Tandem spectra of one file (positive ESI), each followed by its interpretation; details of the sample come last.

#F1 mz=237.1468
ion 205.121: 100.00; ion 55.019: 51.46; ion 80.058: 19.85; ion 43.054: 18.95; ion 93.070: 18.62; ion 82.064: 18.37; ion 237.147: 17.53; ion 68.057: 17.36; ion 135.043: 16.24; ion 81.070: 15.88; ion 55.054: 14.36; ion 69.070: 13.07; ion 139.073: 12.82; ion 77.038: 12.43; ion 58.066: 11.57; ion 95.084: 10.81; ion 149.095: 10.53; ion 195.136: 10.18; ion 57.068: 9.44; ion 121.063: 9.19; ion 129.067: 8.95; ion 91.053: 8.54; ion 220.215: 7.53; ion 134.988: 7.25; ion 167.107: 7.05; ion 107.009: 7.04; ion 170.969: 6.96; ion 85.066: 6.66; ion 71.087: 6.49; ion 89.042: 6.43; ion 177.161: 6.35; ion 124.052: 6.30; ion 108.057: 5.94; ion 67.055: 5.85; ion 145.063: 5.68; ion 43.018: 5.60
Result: Tentative composition C14H21O3+. The call may need more than this one scan. (p = 0.62).

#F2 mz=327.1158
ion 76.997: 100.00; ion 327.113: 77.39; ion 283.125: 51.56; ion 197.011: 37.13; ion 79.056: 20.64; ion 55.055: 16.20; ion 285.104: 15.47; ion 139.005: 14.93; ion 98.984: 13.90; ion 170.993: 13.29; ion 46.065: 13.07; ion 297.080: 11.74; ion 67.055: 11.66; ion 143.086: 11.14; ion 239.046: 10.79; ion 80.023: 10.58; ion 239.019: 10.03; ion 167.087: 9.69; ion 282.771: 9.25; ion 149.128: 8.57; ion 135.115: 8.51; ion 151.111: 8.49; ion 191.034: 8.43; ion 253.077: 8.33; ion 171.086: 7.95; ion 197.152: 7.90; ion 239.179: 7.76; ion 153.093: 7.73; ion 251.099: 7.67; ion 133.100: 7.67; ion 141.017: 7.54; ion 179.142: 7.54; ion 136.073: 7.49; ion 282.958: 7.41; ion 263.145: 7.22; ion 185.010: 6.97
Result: Losses from the precursor: C2H2O to 285.104, CO2 to 283.125. Small ions: 143.086 C11H11+, 80.023 C3H2N3+, 67.055 C5H7+, 55.055 C4H7+, 46.065 C2H8N+.

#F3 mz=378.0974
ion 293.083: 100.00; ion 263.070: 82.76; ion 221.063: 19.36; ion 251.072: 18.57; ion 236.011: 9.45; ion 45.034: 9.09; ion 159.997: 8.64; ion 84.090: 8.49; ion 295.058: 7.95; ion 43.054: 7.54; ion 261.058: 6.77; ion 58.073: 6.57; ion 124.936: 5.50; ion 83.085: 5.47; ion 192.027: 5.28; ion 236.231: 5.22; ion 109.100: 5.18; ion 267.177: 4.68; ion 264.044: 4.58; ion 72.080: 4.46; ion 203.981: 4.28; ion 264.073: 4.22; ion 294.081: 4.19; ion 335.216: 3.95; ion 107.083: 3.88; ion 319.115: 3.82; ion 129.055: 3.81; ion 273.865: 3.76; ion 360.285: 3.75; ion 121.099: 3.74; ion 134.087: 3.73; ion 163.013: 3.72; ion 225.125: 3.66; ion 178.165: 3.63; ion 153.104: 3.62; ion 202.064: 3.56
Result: Formula candidates: C19H18F2NO3S+ 0.36. Small ions: 83.085 C6H11+, 45.034 C2H5O+, 43.054 C3H7+.

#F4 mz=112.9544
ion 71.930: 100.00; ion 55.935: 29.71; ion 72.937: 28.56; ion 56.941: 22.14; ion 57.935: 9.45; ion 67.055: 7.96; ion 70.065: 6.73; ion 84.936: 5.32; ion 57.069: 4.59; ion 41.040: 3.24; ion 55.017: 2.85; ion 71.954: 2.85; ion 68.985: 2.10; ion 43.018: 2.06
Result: Likely inorganic or metal-containing ion. (p = 0.80).

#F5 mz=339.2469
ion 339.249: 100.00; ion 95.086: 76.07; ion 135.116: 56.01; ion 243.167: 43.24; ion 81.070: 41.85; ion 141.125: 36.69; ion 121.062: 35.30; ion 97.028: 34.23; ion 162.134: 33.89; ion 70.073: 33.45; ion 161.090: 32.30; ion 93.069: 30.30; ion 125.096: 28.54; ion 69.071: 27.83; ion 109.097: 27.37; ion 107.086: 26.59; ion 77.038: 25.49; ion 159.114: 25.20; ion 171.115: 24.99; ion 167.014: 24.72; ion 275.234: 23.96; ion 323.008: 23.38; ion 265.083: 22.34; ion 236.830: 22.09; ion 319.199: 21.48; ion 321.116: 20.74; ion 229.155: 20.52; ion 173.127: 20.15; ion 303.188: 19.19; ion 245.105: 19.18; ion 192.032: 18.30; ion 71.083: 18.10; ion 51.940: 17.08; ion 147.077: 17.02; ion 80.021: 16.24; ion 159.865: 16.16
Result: Small ions: 107.086 C8H11+, 95.086 C7H11+, 81.070 C6H9+, 77.038 C6H5+, 69.071 C5H9+.

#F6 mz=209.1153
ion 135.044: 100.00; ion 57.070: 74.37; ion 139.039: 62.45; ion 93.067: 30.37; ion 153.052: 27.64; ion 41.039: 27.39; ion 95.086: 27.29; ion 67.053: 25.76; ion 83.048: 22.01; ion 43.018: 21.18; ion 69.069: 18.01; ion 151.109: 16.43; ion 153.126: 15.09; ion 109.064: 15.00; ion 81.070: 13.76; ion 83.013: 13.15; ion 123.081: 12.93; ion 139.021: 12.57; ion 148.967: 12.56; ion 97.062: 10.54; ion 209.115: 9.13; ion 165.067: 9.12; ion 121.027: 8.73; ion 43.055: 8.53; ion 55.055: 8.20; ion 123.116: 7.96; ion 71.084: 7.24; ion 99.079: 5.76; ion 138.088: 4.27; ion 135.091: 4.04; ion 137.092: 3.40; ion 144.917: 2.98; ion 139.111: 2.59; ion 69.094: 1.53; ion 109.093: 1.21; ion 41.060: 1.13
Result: Losses from the precursor: C4H8 to 153.052. Small ions: 95.086 C7H11+, 69.069 C5H9+, 57.070 C4H9+, 43.018 C2H3O+, 41.039 C3H5+.

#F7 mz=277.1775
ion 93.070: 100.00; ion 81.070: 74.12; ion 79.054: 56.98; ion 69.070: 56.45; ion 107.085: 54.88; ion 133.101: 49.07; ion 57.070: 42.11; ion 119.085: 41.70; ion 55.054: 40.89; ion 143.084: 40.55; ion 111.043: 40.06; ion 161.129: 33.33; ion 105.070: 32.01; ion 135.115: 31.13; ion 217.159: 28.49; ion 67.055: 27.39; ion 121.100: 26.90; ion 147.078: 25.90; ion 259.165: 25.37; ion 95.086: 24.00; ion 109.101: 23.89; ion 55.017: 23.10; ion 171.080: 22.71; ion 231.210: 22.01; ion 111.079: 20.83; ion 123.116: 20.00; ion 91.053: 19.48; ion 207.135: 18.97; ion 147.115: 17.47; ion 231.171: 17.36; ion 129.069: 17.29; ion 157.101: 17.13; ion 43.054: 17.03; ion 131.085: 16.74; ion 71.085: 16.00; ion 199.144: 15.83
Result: Tentative composition C15H26NaO3+. (p = 0.57).

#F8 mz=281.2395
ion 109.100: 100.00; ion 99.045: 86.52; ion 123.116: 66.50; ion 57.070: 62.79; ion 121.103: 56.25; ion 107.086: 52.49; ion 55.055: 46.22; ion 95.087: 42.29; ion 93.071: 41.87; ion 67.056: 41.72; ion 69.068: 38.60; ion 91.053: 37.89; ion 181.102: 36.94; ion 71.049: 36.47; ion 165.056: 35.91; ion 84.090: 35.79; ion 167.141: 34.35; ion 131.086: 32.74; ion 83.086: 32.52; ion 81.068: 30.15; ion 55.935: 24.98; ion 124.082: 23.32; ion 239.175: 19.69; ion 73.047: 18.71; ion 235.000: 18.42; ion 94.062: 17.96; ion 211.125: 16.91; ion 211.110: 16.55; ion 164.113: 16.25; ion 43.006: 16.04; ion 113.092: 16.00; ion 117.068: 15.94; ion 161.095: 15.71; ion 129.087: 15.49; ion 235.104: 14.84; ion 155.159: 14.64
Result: Small ions: 57.070 C4H9+, 55.055 C4H7+.

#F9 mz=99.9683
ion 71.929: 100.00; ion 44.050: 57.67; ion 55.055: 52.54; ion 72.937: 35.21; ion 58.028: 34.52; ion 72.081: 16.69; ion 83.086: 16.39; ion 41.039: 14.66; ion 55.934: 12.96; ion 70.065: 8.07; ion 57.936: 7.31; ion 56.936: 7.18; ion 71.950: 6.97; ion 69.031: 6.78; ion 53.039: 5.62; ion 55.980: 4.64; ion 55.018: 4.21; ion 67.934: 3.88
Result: Not annotated.

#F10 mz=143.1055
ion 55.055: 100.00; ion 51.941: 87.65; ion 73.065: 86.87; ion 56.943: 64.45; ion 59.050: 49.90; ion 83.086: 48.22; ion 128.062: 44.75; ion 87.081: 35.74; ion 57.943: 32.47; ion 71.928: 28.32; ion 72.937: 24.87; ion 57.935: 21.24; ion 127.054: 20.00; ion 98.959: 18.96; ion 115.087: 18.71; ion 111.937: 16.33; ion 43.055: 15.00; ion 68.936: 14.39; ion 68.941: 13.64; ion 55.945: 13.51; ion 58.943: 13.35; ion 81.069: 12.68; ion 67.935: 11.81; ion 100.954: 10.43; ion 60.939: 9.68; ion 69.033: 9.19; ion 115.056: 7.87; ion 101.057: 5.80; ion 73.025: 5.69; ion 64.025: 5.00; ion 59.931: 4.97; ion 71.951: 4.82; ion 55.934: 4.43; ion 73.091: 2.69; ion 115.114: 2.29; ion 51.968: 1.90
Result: Small ions: 87.081 C5H11O+, 83.086 C6H11+, 73.065 C4H9O+, 59.050 C3H7O+, 55.055 C4H7+.

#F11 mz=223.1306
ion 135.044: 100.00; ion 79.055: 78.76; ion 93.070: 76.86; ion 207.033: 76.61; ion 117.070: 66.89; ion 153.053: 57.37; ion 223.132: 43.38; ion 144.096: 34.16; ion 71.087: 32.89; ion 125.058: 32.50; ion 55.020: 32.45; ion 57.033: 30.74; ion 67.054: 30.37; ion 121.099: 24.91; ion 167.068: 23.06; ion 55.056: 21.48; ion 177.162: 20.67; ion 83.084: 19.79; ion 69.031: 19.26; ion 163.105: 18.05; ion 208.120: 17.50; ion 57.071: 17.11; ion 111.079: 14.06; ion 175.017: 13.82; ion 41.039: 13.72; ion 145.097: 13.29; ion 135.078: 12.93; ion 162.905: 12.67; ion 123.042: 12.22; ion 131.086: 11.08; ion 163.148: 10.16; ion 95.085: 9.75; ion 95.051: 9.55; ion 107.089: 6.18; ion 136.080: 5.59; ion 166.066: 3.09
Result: Losses from the precursor: C4H8 to 167.068. Small ions: 163.148 C12H19+, 67.054 C5H7+, 57.071 C4H9+, 57.033 C3H5O+, 41.039 C3H5+.

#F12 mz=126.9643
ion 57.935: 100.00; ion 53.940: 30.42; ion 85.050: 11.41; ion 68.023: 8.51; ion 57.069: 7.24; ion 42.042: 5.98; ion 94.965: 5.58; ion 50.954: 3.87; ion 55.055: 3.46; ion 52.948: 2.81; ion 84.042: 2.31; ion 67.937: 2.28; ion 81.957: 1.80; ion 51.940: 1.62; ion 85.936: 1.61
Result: Likely inorganic or metal-containing ion. (p = 0.80).

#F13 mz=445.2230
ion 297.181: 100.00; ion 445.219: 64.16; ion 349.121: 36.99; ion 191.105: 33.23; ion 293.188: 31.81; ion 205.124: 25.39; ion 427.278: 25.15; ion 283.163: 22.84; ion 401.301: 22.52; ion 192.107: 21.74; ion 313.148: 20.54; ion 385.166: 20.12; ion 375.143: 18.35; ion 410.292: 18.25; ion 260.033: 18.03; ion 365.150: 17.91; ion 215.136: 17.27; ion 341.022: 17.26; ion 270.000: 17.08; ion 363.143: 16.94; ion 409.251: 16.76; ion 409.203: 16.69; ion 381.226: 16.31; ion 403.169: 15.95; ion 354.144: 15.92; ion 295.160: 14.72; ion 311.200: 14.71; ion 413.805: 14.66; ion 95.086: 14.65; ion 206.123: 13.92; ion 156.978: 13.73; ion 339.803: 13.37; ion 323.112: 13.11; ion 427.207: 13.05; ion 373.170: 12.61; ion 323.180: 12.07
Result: Tentative composition C25H33O7+. This scan alone may not settle the call. Much of the strong signal is not assigned to this ion.

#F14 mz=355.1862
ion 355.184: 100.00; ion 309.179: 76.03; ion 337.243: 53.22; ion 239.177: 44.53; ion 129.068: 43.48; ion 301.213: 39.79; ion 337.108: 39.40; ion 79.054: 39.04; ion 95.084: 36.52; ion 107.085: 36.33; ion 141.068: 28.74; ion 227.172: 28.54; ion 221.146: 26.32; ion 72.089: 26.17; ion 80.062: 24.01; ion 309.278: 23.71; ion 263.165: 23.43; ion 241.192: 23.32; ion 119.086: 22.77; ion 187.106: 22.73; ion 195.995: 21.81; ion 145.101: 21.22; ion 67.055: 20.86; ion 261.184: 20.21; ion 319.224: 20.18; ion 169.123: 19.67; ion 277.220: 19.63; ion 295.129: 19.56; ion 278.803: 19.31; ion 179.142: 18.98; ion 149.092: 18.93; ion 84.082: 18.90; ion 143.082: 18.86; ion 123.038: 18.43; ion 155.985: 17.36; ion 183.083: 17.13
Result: Losses from the precursor: CH2O2 to 309.179. Small ions: 145.101 C11H13+, 119.086 C9H11+, 107.085 C8H11+, 79.054 C6H7+, 67.055 C5H7+.

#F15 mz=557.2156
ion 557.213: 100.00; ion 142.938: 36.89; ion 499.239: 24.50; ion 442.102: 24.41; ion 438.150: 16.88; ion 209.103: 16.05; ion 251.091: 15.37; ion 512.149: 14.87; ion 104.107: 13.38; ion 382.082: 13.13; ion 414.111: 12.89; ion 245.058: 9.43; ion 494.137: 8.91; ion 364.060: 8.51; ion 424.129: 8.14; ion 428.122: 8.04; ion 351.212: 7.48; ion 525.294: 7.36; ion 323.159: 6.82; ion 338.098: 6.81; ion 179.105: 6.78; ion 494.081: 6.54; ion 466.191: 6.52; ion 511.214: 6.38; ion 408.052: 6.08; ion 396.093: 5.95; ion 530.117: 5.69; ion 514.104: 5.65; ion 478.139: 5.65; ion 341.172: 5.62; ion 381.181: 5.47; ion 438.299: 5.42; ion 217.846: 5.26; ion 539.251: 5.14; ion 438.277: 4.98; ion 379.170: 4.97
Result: Losses from the precursor: C6H8O6 to 381.181. Small ions: 104.107 C5H14NO+.

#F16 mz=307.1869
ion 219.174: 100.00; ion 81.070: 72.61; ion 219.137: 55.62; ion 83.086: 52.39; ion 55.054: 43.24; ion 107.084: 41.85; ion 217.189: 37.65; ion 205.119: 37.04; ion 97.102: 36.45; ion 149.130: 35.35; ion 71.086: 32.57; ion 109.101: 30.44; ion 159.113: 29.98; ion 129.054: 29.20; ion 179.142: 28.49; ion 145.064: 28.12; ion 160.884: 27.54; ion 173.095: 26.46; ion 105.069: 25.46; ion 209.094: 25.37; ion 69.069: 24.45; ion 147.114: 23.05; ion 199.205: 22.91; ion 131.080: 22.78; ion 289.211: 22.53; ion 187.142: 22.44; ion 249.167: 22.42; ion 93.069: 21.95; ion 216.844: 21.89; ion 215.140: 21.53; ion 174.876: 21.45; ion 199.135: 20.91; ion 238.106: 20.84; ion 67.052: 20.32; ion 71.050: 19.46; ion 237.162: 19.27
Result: Small ions: 97.102 C7H13+, 83.086 C6H11+, 81.070 C6H9+, 71.086 C5H11+, 55.054 C4H7+.

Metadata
Organism or sample type: Homo sapiens
Mass spectrometer: 6545 Q-TOF LC/MS
Study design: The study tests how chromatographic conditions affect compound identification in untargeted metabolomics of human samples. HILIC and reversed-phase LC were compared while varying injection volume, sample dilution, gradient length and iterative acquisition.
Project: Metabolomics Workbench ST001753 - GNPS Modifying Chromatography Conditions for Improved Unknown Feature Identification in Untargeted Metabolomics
